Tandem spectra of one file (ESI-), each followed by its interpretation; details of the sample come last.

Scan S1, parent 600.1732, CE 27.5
{"ions": [[61.988,0.049],[109.030,0.113,"C6H5O2-"],[133.030,0.444,"C8H5O2-"],[135.045,0.141,"C8H7O2-"],[153.019,0.139,"C7H5O4-"],[161.024,1.000,"C9H5O3-"],[179.036,0.067,"C9H7O4-"],[438.142,0.061,"C20H24NO10- loss of C9H6O3"],[464.158,0.067,"C22H26NO10- loss of C7H4O3"],[600.173,0.492,"C29H30NO13- precursor"]]}
ID: Tentative composition C29H30NO13-.

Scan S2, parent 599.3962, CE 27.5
{"ions": [[59.014,0.057,"C2H3O2-"],[61.988,0.076],[81.035,0.060,"C5H5O-"],[83.014,0.131,"C4H3O2-"],[83.051,0.070,"C5H7O-"],[97.030,0.077,"C5H5O2-"],[97.066,0.140,"C6H9O-"],[123.045,0.134,"C7H7O2-"],[125.097,0.231,"C8H13O-"],[137.097,0.165,"C9H13O-"],[163.113,0.172,"C11H15O-"],[165.128,0.180,"C11H17O-"],[185.118,0.174,"C10H17O3-"],[191.144,0.141,"C13H19O-"],[207.103,0.125,"C12H15O3-"],[209.119,0.694,"C12H17O3-"],[225.114,0.115,"C12H17O4-"],[245.191,0.338,"C17H25O-"],[247.207,0.077,"C17H27O-"],[289.181,1.000,"C18H25O3-"],[291.197,0.384,"C18H27O3-"],[307.192,0.776,"C18H27O4-"]]}
ID: Tentative composition C36H55O7-.

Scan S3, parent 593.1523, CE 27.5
{"ions": [[109.030,0.135,"C6H5O2-"],[133.030,0.114,"C8H5O2-"],[135.045,0.104,"C8H7O2-"],[152.012,0.047],[153.020,0.221,"C7H5O4-"],[161.025,0.246,"C9H5O3-"],[179.035,0.050,"C9H7O4-"],[195.030,0.186,"C9H7O5-"],[203.035,0.097,"C11H7O4-"],[211.041,0.048,"C13H7O3-"],[227.035,0.480,"C13H7O4-"],[229.051,0.173,"C13H9O4-"],[255.030,0.753],[255.051,0.055,"C11H11O7-"],[256.038,0.072],[257.046,0.094,"C14H9O5-"],[284.033,0.837,"C15H8O6-•"],[285.041,1.000,"C15H9O6-"],[417.081,0.092],[477.105,0.176,"C22H21O12- loss of C5H8O3"],[575.141,0.086,"C27H27O14- loss of H2O"],[593.153,0.768,"C27H29O15- precursor"]]}
ID: Tentatively kaempferol-3-O-rutinoside, CC1OC(OCC2OC(Oc3c(-c4ccc(O)cc4)oc4cc(O)cc(O)c4c3=O)C(O)C(O)C2O)C(O)C(O)C1O or a related isomer (C27H30O15, [M-H]-). Likely class: Flavonoids.
Structure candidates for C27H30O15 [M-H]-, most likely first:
- kaempferol-3-O-rutinoside, CC1OC(OCC2OC(Oc3c(-c4ccc(O)cc4)oc4cc(O)cc(O)c4c3=O)C(O)C(O)C2O)C(O)C(O)C1O, p=0.64
- Kaempferol-3-O-glucoside-3''-rhamnoside, CC1OC(OC2C(O)C(CO)OC(Oc3c(-c4ccc(O)cc4)oc4cc(O)cc(O)c4c3=O)C2O)C(O)C(O)C1O, p=0.03
- Kaempferol-7-O-neohesperidoside, CC1OC(OC2C(Oc3c(-c4ccc(O)cc4)oc4cc(O)cc(O)c4c3=O)OC(CO)C(O)C2O)C(O)C(O)C1O, p=0.03
- something else, p=0.30

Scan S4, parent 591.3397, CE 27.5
{"ions": [[59.014,1.000,"C2H3O2-"],[71.014,0.147,"C3H3O2-"],[73.030,0.052,"C3H5O2-"],[83.014,0.065,"C4H3O2-"],[85.030,0.118,"C4H5O2-"],[101.024,0.128,"C4H5O3-"],[113.025,0.086,"C5H5O3-"],[375.240,0.071,"C19H35O7-"],[487.328,0.416,"C26H47O8- loss of C3H4O4"],[505.339,0.200,"C26H49O9- loss of C3H2O3"]]}
ID: C29H51O12-; most likely C29H52O12 as [M-H]-. No structure assigned.

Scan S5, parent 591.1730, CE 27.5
{"ions": [[59.014,0.056,"C2H3O2-"],[71.014,0.047,"C3H3O2-"],[109.030,0.756,"C6H5O2-"],[111.009,0.047,"C5H3O3-"],[117.034,0.108,"C8H5O-"],[119.050,0.195,"C8H7O-"],[145.030,0.494,"C9H5O2-"],[151.040,0.045,"C8H7O3-"],[152.011,0.283,"C7H4O4-•"],[153.019,1.000,"C7H5O4-"],[159.045,0.138,"C10H7O2-"],[163.040,0.120,"C9H7O3-"],[177.055,0.045,"C10H9O3-"],[187.040,0.390,"C11H7O3-"],[195.030,0.910,"C9H7O5-"],[225.040,0.052,"C10H9O6-"],[229.051,0.048,"C13H9O4-"],[255.051,0.397,"C11H11O7-"],[297.060,0.058],[383.075,0.082],[401.088,0.901,"C20H17O9- loss of C8H14O5"],[461.109,0.148,"C22H21O11- loss of C6H10O3"]]}
ID: C28H31O14-; most likely C28H32O14 as [M-H]-. No structure assigned.

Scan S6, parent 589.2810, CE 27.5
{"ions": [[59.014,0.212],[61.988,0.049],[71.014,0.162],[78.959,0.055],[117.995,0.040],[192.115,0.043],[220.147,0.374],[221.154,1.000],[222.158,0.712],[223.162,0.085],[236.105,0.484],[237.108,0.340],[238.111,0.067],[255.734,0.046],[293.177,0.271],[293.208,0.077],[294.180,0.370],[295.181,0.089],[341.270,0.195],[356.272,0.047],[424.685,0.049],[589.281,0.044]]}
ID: Small ions: 71.014 C3H3O2-, 59.014 C2H3O2-.

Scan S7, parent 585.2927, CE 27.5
{"ions": [[59.014,0.488,"C2H3O2-"],[71.014,0.219,"C3H3O2-"],[85.029,0.332,"C4H5O2-"],[101.024,0.448,"C4H5O3-"],[113.024,0.227,"C5H5O3-"],[129.019,1.000,"C5H5O4-"],[133.029,0.329,"C8H5O2-"],[134.038,0.236,"C8H6O2-•"],[135.045,0.490,"C8H7O2-"],[161.025,0.344,"C9H5O3-"],[178.100,0.248,"C11H14O2-•"],[179.035,0.378,"C9H7O4-"],[189.128,0.207,"C13H17O-"],[221.046,0.193,"C11H9O5-"],[235.134,0.232,"C14H19O3-"],[253.093,0.311,"C9H17O8-"],[281.067,0.195,"C13H13O7-"],[313.183,0.230],[331.192,0.844,"C20H27O4-"],[349.203,0.434,"C20H29O5-"],[452.098,0.221],[549.165,0.383]]}
ID: Tentative composition C29H45O12-.

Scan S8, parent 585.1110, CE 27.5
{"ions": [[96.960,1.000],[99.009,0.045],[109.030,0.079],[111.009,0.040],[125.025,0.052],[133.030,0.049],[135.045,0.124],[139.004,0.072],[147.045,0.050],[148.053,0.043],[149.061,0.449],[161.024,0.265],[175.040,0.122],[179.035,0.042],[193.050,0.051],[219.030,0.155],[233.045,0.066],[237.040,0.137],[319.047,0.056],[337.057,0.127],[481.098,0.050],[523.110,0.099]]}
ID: Small ions: 125.025 C6H5O3-, 109.030 C6H5O2-.

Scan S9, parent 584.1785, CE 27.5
{"ions": [[59.014,0.077,"C2H3O2-"],[61.988,0.052],[71.014,0.051,"C3H3O2-"],[85.030,0.066,"C4H5O2-"],[109.030,0.281,"C6H5O2-"],[111.009,0.041,"C5H3O3-"],[117.035,0.452,"C8H5O-"],[119.050,0.353,"C8H7O-"],[133.030,0.056,"C8H5O2-"],[134.037,0.045],[145.030,1.000,"C9H5O2-"],[152.011,0.059],[153.020,0.299,"C7H5O4-"],[163.040,0.223,"C9H7O3-"],[178.027,0.050],[420.131,0.132,"C20H22NO9- loss of C9H8O3"],[438.141,0.152,"C20H24NO10- loss of C9H6O2"],[584.179,0.850,"C29H30NO12- precursor"]]}
ID: C29H30NO12-; most likely C29H31NO12 as [M-H]-. No structure assigned.

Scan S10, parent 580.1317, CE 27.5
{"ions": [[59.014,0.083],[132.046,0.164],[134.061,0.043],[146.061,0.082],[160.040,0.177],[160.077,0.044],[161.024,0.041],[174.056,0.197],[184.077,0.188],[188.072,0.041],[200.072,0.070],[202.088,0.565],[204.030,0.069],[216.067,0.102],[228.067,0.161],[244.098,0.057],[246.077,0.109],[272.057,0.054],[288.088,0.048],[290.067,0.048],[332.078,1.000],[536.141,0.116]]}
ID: Tentative formulas, best first: C25H26NO15- (100% of fragment height). If right, neutral C25H27NO15, [M-H]-. If C25H26NO15-: peaks explained: 536.141 C24H26NO13-, 332.078 C16H14NO7-, 290.067 C14H12NO6-, 288.088 C15H14NO5-, 272.057 C14H10NO5-, 246.077 C13H12NO4-, 244.098 C14H14NO3-, 228.067 C13H10NO3-, 216.067 C12H10NO3-, 204.030 C10H6NO4-, 202.088 C12H12NO2-, 200.072 C12H10NO2-, 188.072 C11H10NO2-, 184.077 C12H10NO-, 174.056 C10H8NO2-, 161.024 C9H5O3-, 160.077 C10H10NO-, 160.040 C9H6NO2-, 146.061 C9H8NO-, 134.061 C8H8NO-, 132.046 C8H6NO-, 59.014 C2H3O2-.

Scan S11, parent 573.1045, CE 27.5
{"ions": [[59.014,0.152,"C2H3O2-"],[83.014,0.238,"C4H3O2-"],[109.029,0.175,"C6H5O2-"],[123.045,0.428,"C7H7O2-"],[125.024,0.501,"C6H5O3-"],[130.087,0.240],[135.045,0.894,"C8H7O2-"],[151.004,0.198],[167.035,1.000,"C8H7O4-"],[175.040,0.144,"C10H7O3-"],[199.041,0.169,"C12H7O3-"],[201.020,0.168],[239.035,0.158],[243.030,0.223,"C13H7O5-"],[267.030,0.566],[269.009,0.548],[285.041,0.248,"C15H9O6-"],[311.020,0.629],[405.062,0.365,"C22H13O8- loss of C8H8O4"],[421.092,0.193,"C23H17O8- loss of C7H4O4"],[447.072,0.150,"C24H15O9- loss of C6H6O3"],[573.105,0.179,"C30H21O12- precursor"]]}
ID: Tentatively O=C1CC(c2ccc(O)c(O)c2)Oc2c1c(O)cc(O)c2C1C(=O)c2c(O)cc(O)cc2OC1c1ccc(O)c(O)c1 or a related isomer (C30H22O12, [M-H]-).
Structure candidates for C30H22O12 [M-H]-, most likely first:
- O=C1CC(c2ccc(O)c(O)c2)Oc2c1c(O)cc(O)c2C1C(=O)c2c(O)cc(O)cc2OC1c1ccc(O)c(O)c1, p=0.06
- O=C1CC(c2ccc(O)c(O)c2-c2c(O)cc(O)c3c2OC(c2ccc(O)c(O)c2)CC3=O)Oc2cc(O)cc(O)c21 (in silico), p=0.04
- something else, p=0.90

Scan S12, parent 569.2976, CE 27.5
{"ions": [[59.014,0.234,"C2H3O2-"],[71.014,0.112,"C3H3O2-"],[89.025,0.081,"C3H5O3-"],[97.030,0.050,"C5H5O2-"],[101.024,0.088,"C4H5O3-"],[120.046,0.193],[121.049,0.068],[123.046,0.054,"C7H7O2-"],[125.025,0.079,"C6H5O3-"],[141.092,0.152,"C8H13O2-"],[207.139,0.052,"C13H19O2-"],[217.161,0.058,"C15H21O-"],[253.093,0.191,"C9H17O8-"],[271.207,0.106,"C19H27O-"],[289.218,0.061,"C19H29O2-"],[315.197,0.152,"C20H27O3-"],[321.147,0.048],[333.208,1.000,"C20H29O4-"],[569.301,0.080,"C29H45O11- precursor"]]}
ID: Tentative composition C29H45O11-.

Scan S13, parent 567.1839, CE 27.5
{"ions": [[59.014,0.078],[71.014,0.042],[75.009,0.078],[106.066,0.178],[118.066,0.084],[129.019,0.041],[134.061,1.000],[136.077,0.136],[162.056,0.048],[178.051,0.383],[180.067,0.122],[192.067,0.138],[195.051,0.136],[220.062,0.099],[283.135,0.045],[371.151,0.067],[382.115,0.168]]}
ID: Small ions: 136.077 C8H10NO-, 118.066 C8H8N-, 106.066 C7H8N-, 75.009 C2H3O3-, 59.014 C2H3O2-. Tentative formulas, best first: C25H31N2O13- (100% of fragment height).

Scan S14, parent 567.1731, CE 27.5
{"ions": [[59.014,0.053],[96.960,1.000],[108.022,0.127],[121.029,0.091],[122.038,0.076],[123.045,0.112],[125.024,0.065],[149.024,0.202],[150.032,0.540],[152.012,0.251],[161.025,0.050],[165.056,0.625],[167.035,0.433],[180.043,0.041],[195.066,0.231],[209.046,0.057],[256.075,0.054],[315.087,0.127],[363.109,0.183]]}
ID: Small ions: 125.024 C6H5O3-, 123.045 C7H7O2-, 59.014 C2H3O2-.

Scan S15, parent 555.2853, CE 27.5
{"ions": [[71.014,0.088,"C3H3O2-"],[78.986,0.069,"CH3O2S-"],[79.957,0.135],[80.965,0.882,"HO3S-"],[94.981,0.216,"CH3O3S-"],[106.981,0.051,"C2H3O3S-"],[125.024,0.037,"C6H5O3-"],[134.975,0.067,"C3H3O4S-"],[148.992,0.070,"C4H5O4S-"],[152.986,0.067,"C3H5O5S-"],[164.986,0.168,"C4H5O5S-"],[225.008,0.185,"C6H9O7S-"],[255.233,0.041,"C16H31O2-"],[299.045,0.047,"C9H15O9S-"],[555.285,1.000,"C25H47O11S- precursor"]]}
ID: Tentatively the lipid SQMG 16:0 (C25H48O11S, [M-H]-).

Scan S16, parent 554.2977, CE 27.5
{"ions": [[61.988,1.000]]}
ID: Tentative formulas, best first: C28H44NO10- (73% of fragment height).

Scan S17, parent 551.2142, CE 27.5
{"ions": [[59.014,0.181,"C2H3O2-"],[71.014,0.056,"C3H3O2-"],[87.009,0.061,"C3H3O3-"],[113.024,0.063,"C5H5O3-"],[172.053,0.228,"C11H8O2-•"],[187.040,0.065,"C11H7O3-"],[197.061,0.056,"C13H9O2-"],[199.040,0.170,"C12H7O3-"],[200.048,0.093],[227.035,0.447,"C13H7O4-"],[228.043,0.158,"C13H8O4-•"],[283.134,1.000,"C18H19O3-"],[301.145,0.264,"C18H21O4-"],[309.150,0.191,"C20H21O3-"],[311.129,0.128,"C19H19O4-"],[327.124,0.058,"C19H19O5-"],[327.161,0.097,"C20H23O4-"],[329.139,0.066,"C19H21O5-"],[345.171,0.316,"C20H25O5-"],[353.139,0.114,"C21H21O5- loss of C6H14O7"],[371.150,0.876,"C21H23O6- loss of C6H12O6"],[507.283,0.057]]}
ID: C27H35O12-; most likely C27H36O12 as [M-H]-. No structure assigned.

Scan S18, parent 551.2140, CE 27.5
{"ions": [[59.014,0.229,"C2H3O2-"],[85.030,0.240,"C4H5O2-"],[87.009,0.275,"C3H3O3-"],[96.960,0.370],[113.025,0.332,"C5H5O3-"],[133.029,0.191,"C8H5O2-"],[134.037,0.118,"C8H6O2-•"],[134.061,0.149],[136.016,0.119,"C7H4O3-•"],[137.024,0.121,"C7H5O3-"],[161.025,0.159,"C9H5O3-"],[172.053,0.208,"C11H8O2-•"],[227.035,0.259,"C13H7O4-"],[228.043,0.104,"C13H8O4-•"],[283.134,1.000,"C18H19O3-"],[301.145,0.272,"C18H21O4-"],[309.150,0.201,"C20H21O3-"],[327.161,0.141,"C20H23O4-"],[345.171,0.281,"C20H25O5-"],[353.141,0.103],[371.150,0.483,"C21H23O6- loss of C6H12O6"],[551.214,0.148,"C27H35O12- precursor"]]}
ID: C27H35O12-; most likely C27H36O12 as [M-H]-. No structure assigned.

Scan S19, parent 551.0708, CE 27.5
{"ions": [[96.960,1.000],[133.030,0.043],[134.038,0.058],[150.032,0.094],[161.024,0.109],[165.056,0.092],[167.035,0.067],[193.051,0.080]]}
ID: Tentative formulas, best first: C20H23O16S- (97% of fragment height).

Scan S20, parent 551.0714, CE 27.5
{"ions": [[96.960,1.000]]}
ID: Tentative formulas, best first: C20H23O16S- (95% of fragment height).

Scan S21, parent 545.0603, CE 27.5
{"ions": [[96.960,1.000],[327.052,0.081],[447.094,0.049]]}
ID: Likely inorganic or metal-containing ion.

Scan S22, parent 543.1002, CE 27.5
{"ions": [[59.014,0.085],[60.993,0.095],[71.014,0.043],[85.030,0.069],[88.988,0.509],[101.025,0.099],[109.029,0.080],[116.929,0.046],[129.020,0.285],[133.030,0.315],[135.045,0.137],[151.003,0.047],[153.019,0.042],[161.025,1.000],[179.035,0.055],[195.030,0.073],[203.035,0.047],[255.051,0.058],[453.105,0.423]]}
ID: Tentative formulas, best first: C22H23O16- (97% of fragment height). If right, neutral C22H24O16, [M-H]-. If C22H23O16-: main product ions: 453.105 C20H21O12-, 255.051 C11H11O7-, 203.035 C11H7O4-, 195.030 C9H7O5-, 179.035 C9H7O4-, 161.025 C9H5O3-, 153.019 C7H5O4-, 135.045 C8H7O2-, 133.030 C8H5O2-, 129.020 C5H5O4-, 109.029 C6H5O2-, 101.025 C4H5O3-, 88.988 C2HO4-, 85.030 C4H5O2-, 71.014 C3H3O2-, 60.993 CHO3-, 59.014 C2H3O2-.

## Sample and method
Study organism: Alsophila spinulosa
Mass spectrometer: Q Exactive
Study: Reference metabolome of Alsophila spinulosa, several tissues, redundant spectra removed
